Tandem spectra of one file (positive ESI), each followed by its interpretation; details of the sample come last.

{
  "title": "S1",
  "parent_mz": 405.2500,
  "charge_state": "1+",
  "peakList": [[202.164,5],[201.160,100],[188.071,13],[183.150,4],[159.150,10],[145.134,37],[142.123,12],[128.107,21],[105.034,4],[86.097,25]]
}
Best ion formula, uncertain: C21H33N4O4+. This ion alone may not settle the call. Retention time: 1.4 min.
Fragment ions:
  m/z 201.160 C10H21N2O2+
  m/z 188.071 C11H10NO2+
  m/z 159.150 C8H19N2O+
  m/z 145.134 C7H17N2O+
  m/z 142.123 C8H16NO+
  m/z 128.107 C7H14NO+
  m/z 86.097 C5H12N+

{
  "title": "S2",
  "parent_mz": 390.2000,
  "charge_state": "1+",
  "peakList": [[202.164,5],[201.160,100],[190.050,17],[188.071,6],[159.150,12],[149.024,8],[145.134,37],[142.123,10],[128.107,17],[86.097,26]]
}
Small ions: 159.150 C8H19N2O+, 145.134 C7H17N2O+, 142.123 C8H16NO+, 128.107 C7H14NO+, 86.097 C5H12N+. Retention time: 1.4 min.

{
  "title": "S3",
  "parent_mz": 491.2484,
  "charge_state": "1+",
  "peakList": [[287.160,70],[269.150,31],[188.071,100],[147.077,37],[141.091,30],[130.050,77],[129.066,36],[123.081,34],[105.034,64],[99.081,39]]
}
C24H35N4O7+; most likely C24H34N4O7 as [M+H]+. No structure assigned. Likely class: Carboxylic acids and derivatives. Retention time: 1.4 min.
Fragment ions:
  m/z 287.160 C13H23N2O5+
  m/z 269.150 C13H21N2O4+
  m/z 188.071 C11H10NO2+
  m/z 147.077 C5H11N2O3+
  m/z 141.091 C8H13O2+
  m/z 130.050 C5H8NO3+
  m/z 129.066 C5H9N2O2+
  m/z 123.081 C8H11O+
  m/z 105.034 C7H5O+
  m/z 99.081 C6H11O+

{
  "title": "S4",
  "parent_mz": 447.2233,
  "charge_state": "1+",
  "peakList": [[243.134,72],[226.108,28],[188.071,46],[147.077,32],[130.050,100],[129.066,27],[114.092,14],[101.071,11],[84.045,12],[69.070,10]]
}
Tentative formulas, best first: C22H31N4O6+ 0.26. Small ions: 147.077 C5H11N2O3+, 130.050 C5H8NO3+, 129.066 C5H9N2O2+, 114.092 C6H12NO+, 101.071 C4H9N2O+, 84.045 C4H6NO+, 69.070 C5H9+. Retention time: 1.4 min.

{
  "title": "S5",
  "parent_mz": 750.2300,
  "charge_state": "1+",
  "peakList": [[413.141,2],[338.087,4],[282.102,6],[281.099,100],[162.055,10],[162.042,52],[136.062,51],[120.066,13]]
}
Small ions: 136.062 C5H6N5+, 120.066 C4H10NO3+. Retention time: 1.7 min.

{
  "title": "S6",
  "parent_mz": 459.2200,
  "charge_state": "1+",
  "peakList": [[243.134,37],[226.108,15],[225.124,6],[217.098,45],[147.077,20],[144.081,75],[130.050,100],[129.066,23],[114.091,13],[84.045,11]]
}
Best ion formula, uncertain: C20H36NaO10+. The call may need more than this one scan. Some main peaks are unassigned, so the spectrum may be mixed. Retention time: 1.8 min.

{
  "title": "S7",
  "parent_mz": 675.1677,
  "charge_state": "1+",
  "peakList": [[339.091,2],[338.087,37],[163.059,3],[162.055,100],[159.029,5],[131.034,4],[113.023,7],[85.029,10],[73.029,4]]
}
Best ion formula, uncertain: C30H31N2O16+. Retention time: 1.8 min.
Fragment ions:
  m/z 338.087 C15H16NO8+
  m/z 162.055 C9H8NO2+
  m/z 159.029 C6H7O5+
  m/z 131.034 C5H7O4+
  m/z 113.023 C5H5O3+
  m/z 85.029 C4H5O2+

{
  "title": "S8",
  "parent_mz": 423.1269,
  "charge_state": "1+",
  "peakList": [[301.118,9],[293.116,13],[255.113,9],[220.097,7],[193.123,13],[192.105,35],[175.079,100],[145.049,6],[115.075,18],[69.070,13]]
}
Small ions: 115.075 C6H11O2+, 69.070 C5H9+. Retention time: 1.9 min.

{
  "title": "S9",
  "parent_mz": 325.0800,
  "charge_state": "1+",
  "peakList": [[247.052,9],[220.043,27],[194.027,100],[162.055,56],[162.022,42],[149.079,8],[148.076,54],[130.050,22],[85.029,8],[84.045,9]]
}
Best ion formula, uncertain: C15H14N2NaO5+. This ion alone may not settle the call. Retention time: 1.9 min.
Fragment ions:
  m/z 162.055 C9H8NO2+
  m/z 148.076 C9H10NO+
  m/z 130.050 C5H8NO3+
  m/z 85.029 C4H5O2+
  m/z 84.045 C4H6NO+

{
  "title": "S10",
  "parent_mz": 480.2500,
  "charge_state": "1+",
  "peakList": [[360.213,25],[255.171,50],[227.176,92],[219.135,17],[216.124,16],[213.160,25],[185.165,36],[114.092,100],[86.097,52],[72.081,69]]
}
Tentative formulas, best first: C27H34N3O5+ 0.35. Small ions: 114.092 C6H12NO+, 86.097 C5H12N+, 72.081 C4H10N+. Retention time: 2.0 min.

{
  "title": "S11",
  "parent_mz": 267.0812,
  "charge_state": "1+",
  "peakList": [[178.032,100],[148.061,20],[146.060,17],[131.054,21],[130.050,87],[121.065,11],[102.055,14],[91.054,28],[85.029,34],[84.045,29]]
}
Tentative formulas, best first: C12H15N2O3S+ 0.09. Small ions: 130.050 C5H8NO3+, 121.065 C8H9O+, 102.055 C4H8NO2+, 91.054 C7H7+, 85.029 C4H5O2+, 84.045 C4H6NO+. Retention time: 2.0 min.

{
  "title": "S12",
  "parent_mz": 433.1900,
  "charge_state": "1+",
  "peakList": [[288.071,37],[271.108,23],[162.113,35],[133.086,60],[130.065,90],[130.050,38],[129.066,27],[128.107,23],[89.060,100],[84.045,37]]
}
Small ions: 162.113 C7H16NO3+, 133.086 C6H13O3+, 130.065 C9H8N+, 130.050 C5H8NO3+, 129.066 C5H9N2O2+, 128.107 C7H14NO+, 89.060 C4H9O2+, 84.045 C4H6NO+. Retention time: 2.1 min.

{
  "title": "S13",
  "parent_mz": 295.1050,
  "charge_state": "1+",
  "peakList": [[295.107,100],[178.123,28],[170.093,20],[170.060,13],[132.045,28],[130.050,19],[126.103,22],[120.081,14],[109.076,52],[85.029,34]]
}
Best ion formula, uncertain: C12H20KN2O4+. This ion alone may not settle the call. Retention time: 2.2 min.
Fragment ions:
  m/z 295.107 precursor
  m/z 178.123 C11H16NO+
  m/z 170.060 C11H8NO+
  m/z 132.045 C8H6NO+
  m/z 130.050 C5H8NO3+
  m/z 120.081 C8H10N+
  m/z 109.076 C6H9N2+
  m/z 85.029 C4H5O2+

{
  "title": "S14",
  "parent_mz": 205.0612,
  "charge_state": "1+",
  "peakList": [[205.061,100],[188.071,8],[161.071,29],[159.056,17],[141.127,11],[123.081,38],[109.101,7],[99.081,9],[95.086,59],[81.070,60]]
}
Best ion formula, uncertain: C10H9N2O3+. The call may need more than this one scan. Retention time: 2.4 min.

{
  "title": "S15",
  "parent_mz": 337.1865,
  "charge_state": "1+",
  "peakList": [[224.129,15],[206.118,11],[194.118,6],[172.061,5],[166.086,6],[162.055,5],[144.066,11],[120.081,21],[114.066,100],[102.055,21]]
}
Tentative formulas, best first: C16H25N4O4+ 0.13. Small ions: 144.066 C6H10NO3+, 120.081 C8H10N+, 114.066 C4H8N3O+, 102.055 C4H8NO2+. Retention time: 2.5 min.

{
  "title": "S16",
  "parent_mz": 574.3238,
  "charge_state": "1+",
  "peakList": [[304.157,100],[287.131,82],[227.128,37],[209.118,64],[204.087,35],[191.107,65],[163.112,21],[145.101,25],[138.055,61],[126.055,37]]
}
Best ion formula, uncertain: C28H48NO11+. Retention time: 2.7 min.
Fragment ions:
  m/z 287.131 C20H17NO+•
  m/z 227.128 C12H19O4+
  m/z 209.118 C12H17O3+
  m/z 204.087 C8H14NO5+
  m/z 191.107 C12H15O2+
  m/z 163.112 C11H15O+
  m/z 145.101 C11H13+
  m/z 138.055 C7H8NO2+
  m/z 126.055 C6H8NO2+

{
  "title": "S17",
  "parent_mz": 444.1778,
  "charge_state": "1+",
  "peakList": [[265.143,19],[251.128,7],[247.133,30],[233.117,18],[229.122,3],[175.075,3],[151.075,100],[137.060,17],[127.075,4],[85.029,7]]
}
Tentative formulas, best first: C22H26N3O7+ 0.20. Small ions: 85.029 C4H5O2+. Retention time: 2.8 min.

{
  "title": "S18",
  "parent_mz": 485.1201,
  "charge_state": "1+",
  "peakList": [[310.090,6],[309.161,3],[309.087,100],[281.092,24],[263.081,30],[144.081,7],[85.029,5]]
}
C23H21N2O10+; most likely C23H20N2O10 as [M+H]+. No structure assigned. Retention time: 3.0 min.
Fragment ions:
  m/z 309.087 C17H13N2O4+
  m/z 281.092 C16H13N2O3+
  m/z 263.081 C16H11N2O2+
  m/z 144.081 C10H10N+
  m/z 85.029 C4H5O2+
Possible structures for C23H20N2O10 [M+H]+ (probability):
  13% O=C(OC1OC(C(=O)O)C(O)C(O)C1O)c1cc2c([nH]c3ccccc32)c(-c2ccc(CO)o2)n1 (in silico)
  3% O=C(O)c1cc2c3ccccc3n(C3OC(C(=O)O)C(O)C(O)C3O)c2c(-c2ccc(CO)o2)n1 (in silico)
  84% other

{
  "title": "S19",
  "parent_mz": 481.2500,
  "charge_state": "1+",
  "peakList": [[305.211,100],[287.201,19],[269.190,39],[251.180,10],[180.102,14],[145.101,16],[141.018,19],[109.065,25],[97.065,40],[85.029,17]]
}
Tentative formulas, best first: C19H37N4O10+ 0.10. Small ions: 145.101 C11H13+, 109.065 C7H9O+, 97.065 C6H9O+, 85.029 C4H5O2+. Retention time: 3.1 min.

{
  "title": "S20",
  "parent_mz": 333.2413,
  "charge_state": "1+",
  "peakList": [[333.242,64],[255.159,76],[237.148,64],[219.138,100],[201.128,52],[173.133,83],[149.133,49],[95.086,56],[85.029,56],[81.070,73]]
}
C21H33O3+; most likely C21H32O3 as [M+H]+. No structure assigned. Likely class: Steroids and steroid derivatives. Retention time: 3.2 min.
Fragment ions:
  m/z 333.242 precursor
  m/z 237.148 C14H21O3+ (C7H12 lost)
  m/z 219.138 C14H19O2+
  m/z 201.128 C14H17O+
  m/z 173.133 C13H17+
  m/z 149.133 C11H17+
  m/z 95.086 C7H11+
  m/z 85.029 C4H5O2+
  m/z 81.070 C6H9+
Possible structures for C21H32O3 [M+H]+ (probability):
  8% CC1=C2CCC3C(CCC4(C)C3CCC4(C)O)C2(CO)CCC1=O
  6% 5beta-dihydrodeoxycorticosterone, CC12CCC(=O)CC1CCC1C2CCC2(C)C(C(=O)CO)CCC12
  3% Alfaxalone, CC(=O)C1CCC2C3CCC4CC(O)CCC4(C)C3C(=O)CC12C
  83% other

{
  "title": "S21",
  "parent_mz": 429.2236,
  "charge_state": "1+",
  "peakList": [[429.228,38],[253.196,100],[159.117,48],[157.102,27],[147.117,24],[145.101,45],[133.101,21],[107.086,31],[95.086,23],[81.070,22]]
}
Tentative formulas, best first: C20H33N2O8+ 0.61. Under C20H33N2O8+: fragments: 253.196 C19H25+, 159.117 C12H15+, 157.102 C12H13+, 147.117 C11H15+, 145.101 C11H13+, 133.101 C10H13+, 107.086 C8H11+, 95.086 C7H11+, 81.070 C6H9+. Retention time: 3.5 min.

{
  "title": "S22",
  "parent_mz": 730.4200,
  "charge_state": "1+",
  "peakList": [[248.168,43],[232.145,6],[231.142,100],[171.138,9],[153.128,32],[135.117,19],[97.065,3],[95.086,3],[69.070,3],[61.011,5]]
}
Small ions: 171.138 C10H19O2+, 153.128 C10H17O+, 135.117 C10H15+. Retention time: 3.6 min.

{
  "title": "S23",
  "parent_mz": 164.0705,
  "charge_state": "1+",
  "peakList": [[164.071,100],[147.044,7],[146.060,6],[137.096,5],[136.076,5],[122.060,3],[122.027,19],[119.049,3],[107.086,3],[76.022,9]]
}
Composition C9H10NO2+; not identified further. Retention time: 3.7 min.

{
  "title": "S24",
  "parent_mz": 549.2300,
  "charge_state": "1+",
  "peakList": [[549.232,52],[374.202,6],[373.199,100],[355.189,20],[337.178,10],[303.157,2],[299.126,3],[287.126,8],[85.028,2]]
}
C26H38NaO11+; most likely C26H38O11 as [M+Na]+. No structure assigned. Retention time: 4.1 min.
Fragment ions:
  m/z 549.232 precursor
  m/z 373.199 C20H30NaO5+
  m/z 355.189 C20H28NaO4+
  m/z 337.178 C20H26NaO3+
  m/z 287.126 C15H20NaO4+

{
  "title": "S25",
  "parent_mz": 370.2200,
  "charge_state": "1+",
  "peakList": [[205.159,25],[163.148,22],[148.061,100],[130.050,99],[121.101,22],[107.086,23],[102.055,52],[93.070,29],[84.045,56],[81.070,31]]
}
C19H32NO6+; most likely C19H31NO6 as [M+H]+. No structure assigned. Likely class: Carboxylic acids and derivatives. Retention time: 4.4 min.
Fragment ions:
  m/z 205.159 C14H21O+
  m/z 163.148 C12H19+
  m/z 148.061 C5H10NO4+
  m/z 130.050 C5H8NO3+
  m/z 121.101 C9H13+
  m/z 107.086 C8H11+
  m/z 102.055 C4H8NO2+
  m/z 93.070 C7H9+
  m/z 84.045 C4H6NO+
  m/z 81.070 C6H9+

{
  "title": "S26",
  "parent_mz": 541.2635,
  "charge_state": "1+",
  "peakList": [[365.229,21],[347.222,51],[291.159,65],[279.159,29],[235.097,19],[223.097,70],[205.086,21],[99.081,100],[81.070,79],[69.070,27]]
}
Best ion formula, uncertain: C27H41O11+. Retention time: 4.6 min.
Fragment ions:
  m/z 347.222 C21H31O4+
  m/z 291.159 C17H23O4+
  m/z 279.159 C16H23O4+
  m/z 235.097 C13H15O4+
  m/z 223.097 C12H15O4+
  m/z 205.086 C12H13O3+
  m/z 99.081 C6H11O+
  m/z 81.070 C6H9+
  m/z 69.070 C5H9+

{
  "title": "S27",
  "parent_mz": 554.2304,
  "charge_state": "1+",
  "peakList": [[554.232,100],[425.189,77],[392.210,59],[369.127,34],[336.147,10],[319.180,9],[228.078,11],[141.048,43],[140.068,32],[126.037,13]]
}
Neutral losses: C5H7NO3 to 425.189. Retention time: 4.9 min.

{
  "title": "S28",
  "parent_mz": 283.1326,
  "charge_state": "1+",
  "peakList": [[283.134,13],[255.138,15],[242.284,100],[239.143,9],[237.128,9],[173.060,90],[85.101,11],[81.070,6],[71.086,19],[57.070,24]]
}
Best ion formula, uncertain: C18H19O3+. Retention time: 4.9 min.
Fragment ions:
  m/z 283.134 precursor
  m/z 255.138 C17H19O2+ (CO lost)
  m/z 239.143 C17H19O+ (CO2 lost)
  m/z 237.128 C17H17O+ (CH2O2 lost)
  m/z 173.060 C11H9O2+
  m/z 85.101 C6H13+
  m/z 81.070 C6H9+
  m/z 71.086 C5H11+
  m/z 57.070 C4H9+

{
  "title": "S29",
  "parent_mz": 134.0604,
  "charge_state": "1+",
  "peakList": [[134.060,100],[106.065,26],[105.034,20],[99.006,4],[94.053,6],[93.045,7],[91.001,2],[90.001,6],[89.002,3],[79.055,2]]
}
C8H8NO+; most likely C8H7NO as [M+H]+. No structure assigned. Retention time: 6.4 min.
Fragment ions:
  m/z 134.060 precursor
  m/z 106.065 C7H8N+ (CO lost)
  m/z 105.034 C7H5O+ (CH3N lost)
  m/z 79.055 C6H7+ (C2HNO lost)
Possible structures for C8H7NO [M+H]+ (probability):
  31% 2-Oxindole, O=C1Cc2ccccc2N1
  10% Isoindolin-1-one, OC1=NCc2ccccc21
  9% 3-hydroxyindole, Oc1c[nH]c2ccccc12
  50% other

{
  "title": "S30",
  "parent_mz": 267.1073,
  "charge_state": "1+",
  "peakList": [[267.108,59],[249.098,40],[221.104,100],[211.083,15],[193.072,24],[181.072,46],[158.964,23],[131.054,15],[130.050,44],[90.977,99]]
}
[M+H]+ of C11H14N4O4; best candidate, uncertain: 1-(3-carboxypropyl)-3,7-dimethylxanthine, Cn1cnc2c1c(=O)n(CCCC(=O)O)c(=O)n2C. Likely class: Imidazopyrimidines. Retention time: 7.1 min.
Fragment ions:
  m/z 267.108 precursor
  m/z 249.098 C11H13N4O3+ (H2O lost)
  m/z 221.104 C10H13N4O2+ (CH2O2 lost)
  m/z 211.083 C8H11N4O3+ (C3H4O lost)
  m/z 193.072 C8H9N4O2+ (C3H6O2 lost)
  m/z 181.072 C7H9N4O2+ (C4H6O2 lost)
  m/z 130.050 C5H8NO3+
Possible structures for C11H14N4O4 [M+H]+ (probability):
  55% 1-(3-carboxypropyl)-3,7-dimethylxanthine, Cn1cnc2c1c(=O)n(CCCC(=O)O)c(=O)n2C
  45% other

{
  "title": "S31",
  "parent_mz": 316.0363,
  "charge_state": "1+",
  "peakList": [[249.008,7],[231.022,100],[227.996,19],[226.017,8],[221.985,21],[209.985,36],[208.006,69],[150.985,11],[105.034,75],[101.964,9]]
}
Tentative formulas, best first: C12H11N3NaO4S+ 0.11. Retention time: 8.0 min.

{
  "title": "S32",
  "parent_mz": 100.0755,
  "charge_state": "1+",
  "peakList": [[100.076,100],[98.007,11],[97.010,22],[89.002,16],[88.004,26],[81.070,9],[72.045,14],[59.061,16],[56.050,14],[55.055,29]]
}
Best ion formula, uncertain: C5H10NO+. Retention time: 9.0 min.

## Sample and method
Species: Homo sapiens
Acquired on: Q Exactive
Sample metadata: clinical group: healthy; method: C18 positive ESI, Q Exactive; extract: methanol; material: urine
Title: Amerindians UrbanizationGradient
Accession: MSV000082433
